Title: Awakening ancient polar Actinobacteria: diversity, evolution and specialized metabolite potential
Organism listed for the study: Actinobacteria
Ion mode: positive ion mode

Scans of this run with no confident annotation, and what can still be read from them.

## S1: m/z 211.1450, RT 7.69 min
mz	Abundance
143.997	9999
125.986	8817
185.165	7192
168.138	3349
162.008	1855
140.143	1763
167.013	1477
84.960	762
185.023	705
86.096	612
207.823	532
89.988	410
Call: Ion formula C11H19N2O2+; adduct and structure open. A better scan would help confirm this. Some main peaks are unassigned, so the spectrum may be mixed.

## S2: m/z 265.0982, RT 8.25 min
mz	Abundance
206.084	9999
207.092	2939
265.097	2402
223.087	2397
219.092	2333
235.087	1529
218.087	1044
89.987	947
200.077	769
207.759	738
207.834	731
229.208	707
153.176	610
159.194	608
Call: Ion C16H13N2O2+, likely [M+H]+ of C16H12N2O2; structure open. A better scan would help confirm this.
Peaks: 265.097 = C16H13N2O2+ (precursor) | 235.087 = C15H11N2O+ loss of CH2O | 223.087 = C14H11N2O+ loss of C2H2O | 219.092 = C15H11N2+ loss of CH2O2 | 207.092 = C14H11N2+ loss of C2H2O2 | 206.084 = C14H10N2+•

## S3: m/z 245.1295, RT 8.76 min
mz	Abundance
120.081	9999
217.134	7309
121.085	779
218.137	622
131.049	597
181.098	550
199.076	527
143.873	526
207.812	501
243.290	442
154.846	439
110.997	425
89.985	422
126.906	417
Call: Ion C14H17N2O2+, likely [M+H]+ of C14H16N2O2; structure open. A better scan would help confirm this.
Chance of each structure for C14H16N2O2 [M+H]+: cyclo(L-Phe-D-Pro), O=C1NC(Cc2ccccc2)C(=O)N2CCCC12 33% | CC1C(=O)N2CCCC2C(=O)N1c1ccccc1 5% | something else 62%
Peaks: 217.134 = C13H17N2O+ loss of CO | 199.076 = C13H11O2+ loss of CH6N2 | 181.098 = C9H13N2O2+ loss of C5H4 | 131.049 = C9H7O+ loss of C5H10N2O | 120.081 = C8H10N+ loss of C6H7NO2

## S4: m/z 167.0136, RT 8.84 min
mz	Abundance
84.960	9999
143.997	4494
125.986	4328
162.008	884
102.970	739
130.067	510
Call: Reads as inorganic or metal-containing ion.

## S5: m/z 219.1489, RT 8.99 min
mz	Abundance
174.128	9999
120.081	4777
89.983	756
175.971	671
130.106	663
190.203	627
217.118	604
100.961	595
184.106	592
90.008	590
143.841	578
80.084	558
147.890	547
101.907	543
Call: Tentative composition C13H19N2O+. A better scan would help confirm this.
Peaks: 174.128 = C12H16N+ loss of CH3NO | 120.081 = C8H10N+ loss of C5H9NO

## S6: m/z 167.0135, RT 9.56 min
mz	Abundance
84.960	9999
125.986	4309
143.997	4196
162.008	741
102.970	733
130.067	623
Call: Reads as inorganic or metal-containing ion.

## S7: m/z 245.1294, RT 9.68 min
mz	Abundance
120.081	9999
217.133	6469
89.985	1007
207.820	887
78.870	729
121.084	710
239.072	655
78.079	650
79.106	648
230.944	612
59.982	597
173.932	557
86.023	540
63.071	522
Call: Tentatively cyclo(L-Phe-D-Pro), O=C1NC(Cc2ccccc2)C(=O)N2CCCC12 or a related isomer (C14H16N2O2, [M+H]+). A better scan would help confirm this.
Chance of each structure for C14H16N2O2 [M+H]+: cyclo(L-Phe-D-Pro), O=C1NC(Cc2ccccc2)C(=O)N2CCCC12 39% | CC1C(=O)N2CCCC2C(=O)N1c1ccccc1 4% | something else 57%
Peaks: 217.133 = C13H17N2O+ loss of CO | 120.081 = C8H10N+ loss of C6H7NO2

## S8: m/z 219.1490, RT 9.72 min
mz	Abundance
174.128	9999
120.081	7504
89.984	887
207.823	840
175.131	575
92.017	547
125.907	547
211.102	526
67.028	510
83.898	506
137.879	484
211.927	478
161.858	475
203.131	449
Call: Losses from the precursor: CH3NO to 174.128. Small ions: 174.128 C12H16N+, 120.081 C8H10N+.

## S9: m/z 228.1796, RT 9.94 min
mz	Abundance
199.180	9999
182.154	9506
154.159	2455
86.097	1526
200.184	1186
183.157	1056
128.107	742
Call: Ion C12H23N2O2+, likely [M+H]+ of C12H22N2O2; structure open. Likely class: Carboxylic acids and derivatives. The selected precursor is its M+1 isotope peak.

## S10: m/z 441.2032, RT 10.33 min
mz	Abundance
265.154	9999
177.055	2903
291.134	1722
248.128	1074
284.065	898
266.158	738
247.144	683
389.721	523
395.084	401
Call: [M+H]+ of C24H28N2O6; best candidate, uncertain: Diferuloyl putrescine, COc1cc(C=CC(=O)NCCCCNC(=O)C=Cc2ccc(O)c(OC)c2)ccc1O.
Chance of each structure for C24H28N2O6 [M+H]+: Diferuloyl putrescine, COc1cc(C=CC(=O)NCCCCNC(=O)C=Cc2ccc(O)c(OC)c2)ccc1O 56% | COc1ccc(C=CC(=O)NCCCCNC(=O)C=Cc2ccc(OC)c(O)c2)cc1O 4% | something else 40%
Peaks: 291.134 = C15H19N2O4+ loss of C9H10O2 | 265.154 = C14H21N2O3+ loss of C10H8O3 | 248.128 = C14H18NO3+ loss of C10H11NO3 | 247.144 = C14H19N2O2+ loss of C10H10O4 | 177.055 = C10H9O3+

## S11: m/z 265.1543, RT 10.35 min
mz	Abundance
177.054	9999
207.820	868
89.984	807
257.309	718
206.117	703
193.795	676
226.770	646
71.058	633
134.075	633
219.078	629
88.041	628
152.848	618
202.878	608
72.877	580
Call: Tentatively Feruloylputrescine, COc1cc(C=CC(=O)NCCCCN)ccc1O or a related isomer (C14H20N2O3, [M+H]+). A better scan would help confirm this.
Chance of each structure for C14H20N2O3 [M+H]+: Feruloylputrescine, COc1cc(C=CC(=O)NCCCCN)ccc1O 24% | COc1ccc(C=CC(=O)NCCCCN)cc1O 3% | something else 73%
Peaks: 177.054 = C10H9O3+ loss of C4H12N2

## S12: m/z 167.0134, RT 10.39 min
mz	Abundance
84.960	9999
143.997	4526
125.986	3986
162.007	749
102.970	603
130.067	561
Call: Reads as inorganic or metal-containing ion.

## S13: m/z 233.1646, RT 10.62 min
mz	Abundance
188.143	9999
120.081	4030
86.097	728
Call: Tentative composition C14H21N2O+. The call may need more than this one scan.
Peaks: 188.143 = C13H18N+ loss of CH3NO | 120.081 = C8H10N+ loss of C6H11NO | 86.097 = C5H12N+ loss of C9H9NO

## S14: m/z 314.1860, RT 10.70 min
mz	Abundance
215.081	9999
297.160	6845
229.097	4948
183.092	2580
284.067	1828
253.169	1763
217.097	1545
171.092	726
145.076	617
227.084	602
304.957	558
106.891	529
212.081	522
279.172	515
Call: Losses from the precursor: NH3 to 297.160. Small ions: 171.092 C11H11N2+, 145.076 C9H9N2+.

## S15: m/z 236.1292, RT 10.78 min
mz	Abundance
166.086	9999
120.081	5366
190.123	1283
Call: [M+H]+ of C13H17NO3; best candidate, uncertain: Phe-C4:0, CCCC(=O)NC(Cc1ccccc1)C(=O)O.
Chance of each structure for C13H17NO3 [M+H]+: Phe-C4:0, CCCC(=O)NC(Cc1ccccc1)C(=O)O 52% | 2-(2-methylpropanoylamino)-3-phenylpropanoic acid, CC(C)C(=O)NC(Cc1ccccc1)C(=O)O 18% | something else 30%
Peaks: 190.123 = C12H16NO+ loss of CH2O2 | 166.086 = C9H12NO2+ loss of C4H6O | 120.081 = C8H10N+ loss of C5H8O3

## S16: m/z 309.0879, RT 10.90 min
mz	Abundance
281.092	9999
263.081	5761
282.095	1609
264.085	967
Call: [M+H]+ of C17H12N2O4, probably Flazin, O=C(O)c1cc2c([nH]c3ccccc32)c(-c2ccc(CO)o2)n1.
Chance of each structure for C17H12N2O4 [M+H]+: Flazin, O=C(O)c1cc2c([nH]c3ccccc32)c(-c2ccc(CO)o2)n1 76% | something else 24%
Peaks: 281.092 = C16H13N2O3+ loss of CO | 263.081 = C16H11N2O2+ loss of CH2O2

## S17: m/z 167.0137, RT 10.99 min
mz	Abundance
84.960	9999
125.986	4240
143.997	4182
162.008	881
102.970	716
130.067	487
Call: Reads as inorganic or metal-containing ion.

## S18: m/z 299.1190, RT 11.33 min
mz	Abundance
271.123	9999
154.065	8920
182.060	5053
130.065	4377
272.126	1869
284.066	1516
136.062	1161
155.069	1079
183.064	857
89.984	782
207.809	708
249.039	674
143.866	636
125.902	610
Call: Tentative composition C20H15N2O+. The call may need more than this one scan.
Peaks: 271.123 = C19H15N2+ loss of CO | 182.060 = C12H8NO+ loss of C8H7N | 154.065 = C11H8N+ loss of C9H7NO | 130.065 = C9H8N+ loss of C11H7NO

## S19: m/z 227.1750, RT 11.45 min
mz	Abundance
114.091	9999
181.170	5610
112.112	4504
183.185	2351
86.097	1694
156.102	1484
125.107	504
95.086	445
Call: Tentative composition C12H23N2O2+.
Peaks: 183.185 = C11H23N2+ loss of CO2 | 181.170 = C11H21N2+ loss of CH2O2 | 156.102 = C8H14NO2+ loss of C4H9N | 125.107 = C7H13N2+ loss of C5H10O2 | 114.091 = C6H12NO+ loss of C6H11NO | 112.112 = C7H14N+ loss of C5H9NO2 | 95.086 = C7H11+ loss of C5H12N2O2 | 86.097 = C5H12N+ loss of C7H11NO2

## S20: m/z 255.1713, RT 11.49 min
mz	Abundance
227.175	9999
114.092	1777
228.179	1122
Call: Ion C13H23N2O3+, likely [M+H]+ of C13H22N2O3; structure open.
Peaks: 227.175 = C12H23N2O2+ loss of CO | 114.092 = C6H12NO+ loss of C7H11NO2

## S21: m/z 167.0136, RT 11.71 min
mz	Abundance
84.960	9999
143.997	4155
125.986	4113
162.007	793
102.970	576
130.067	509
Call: Reads as inorganic or metal-containing ion.

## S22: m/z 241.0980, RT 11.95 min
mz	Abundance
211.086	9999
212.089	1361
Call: Tentative composition C14H13N2O2+. A better scan would help confirm this.

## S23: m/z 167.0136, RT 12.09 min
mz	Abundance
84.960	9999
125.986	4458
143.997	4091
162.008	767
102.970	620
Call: Reads as inorganic or metal-containing ion.

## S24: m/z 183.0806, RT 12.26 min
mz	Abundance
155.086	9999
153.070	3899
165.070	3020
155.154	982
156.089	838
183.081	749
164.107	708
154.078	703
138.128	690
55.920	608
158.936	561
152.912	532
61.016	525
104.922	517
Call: Ion formula C13H11O+; adduct and structure open. A better scan would help confirm this.
Peaks: 183.081 = C13H11O+ (precursor) | 165.070 = C13H9+ loss of H2O | 155.086 = C12H11+ loss of CO | 153.070 = C12H9+ loss of CH2O

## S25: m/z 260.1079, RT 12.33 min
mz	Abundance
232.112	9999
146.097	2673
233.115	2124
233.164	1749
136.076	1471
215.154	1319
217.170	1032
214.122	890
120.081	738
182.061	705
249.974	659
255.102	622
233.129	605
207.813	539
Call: Ranked ion formulas (unconfirmed): C18H14NO+ (37% of fragment height). If C18H14NO+: peaks explained: 232.112 C17H14N+, 182.061 C12H8NO+. Losses from the precursor: CO to 232.112.

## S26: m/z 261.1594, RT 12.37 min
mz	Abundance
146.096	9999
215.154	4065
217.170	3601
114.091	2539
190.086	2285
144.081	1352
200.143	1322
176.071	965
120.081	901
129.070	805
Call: Losses from the precursor: CO2 to 217.170, CH2O2 to 215.154. Small ions: 146.096 C10H12N+, 144.081 C10H10N+, 129.070 C10H9+, 120.081 C8H10N+, 114.091 C6H12NO+.

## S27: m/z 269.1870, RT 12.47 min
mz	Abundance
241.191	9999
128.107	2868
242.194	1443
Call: Tentative composition C14H25N2O3+.
Peaks: 241.191 = C13H25N2O2+ loss of CO | 128.107 = C7H14NO+ loss of C7H11NO2

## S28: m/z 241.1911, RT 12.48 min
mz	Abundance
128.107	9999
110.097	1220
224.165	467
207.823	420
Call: Tentative composition C13H25N2O2+. A better scan would help confirm this.
Peaks: 224.165 = C13H22NO2+ loss of NH3 | 128.107 = C7H14NO+ loss of C6H11NO | 110.097 = C7H12N+ loss of C6H13NO2

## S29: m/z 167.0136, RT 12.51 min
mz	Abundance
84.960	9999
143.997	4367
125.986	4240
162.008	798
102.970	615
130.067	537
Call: Reads as inorganic or metal-containing ion.
